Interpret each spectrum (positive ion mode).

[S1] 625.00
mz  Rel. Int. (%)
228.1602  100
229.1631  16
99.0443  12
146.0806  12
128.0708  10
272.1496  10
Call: Likely inorganic or metal-containing ion. This scan alone may not settle the call. Retention time: 161 s.

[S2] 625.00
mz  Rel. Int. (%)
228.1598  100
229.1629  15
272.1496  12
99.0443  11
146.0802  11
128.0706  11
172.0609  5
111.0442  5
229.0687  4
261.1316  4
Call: Likely inorganic or metal-containing ion. This scan alone may not settle the call. Retention time: 161 s.

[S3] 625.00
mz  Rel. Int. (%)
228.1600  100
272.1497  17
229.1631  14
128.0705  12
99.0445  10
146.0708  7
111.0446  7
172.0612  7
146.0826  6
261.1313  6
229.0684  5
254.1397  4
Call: Likely inorganic or metal-containing ion. This scan alone may not settle the call. Retention time: 161 s.

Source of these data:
Source given for the study: cover crops
Preparation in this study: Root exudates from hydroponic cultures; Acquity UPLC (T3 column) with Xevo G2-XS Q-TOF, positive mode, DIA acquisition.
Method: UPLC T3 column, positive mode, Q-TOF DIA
Material: root exudate
Setting: hydroponic
Project: CoverCrop RootExudates LCMS/MS DIA
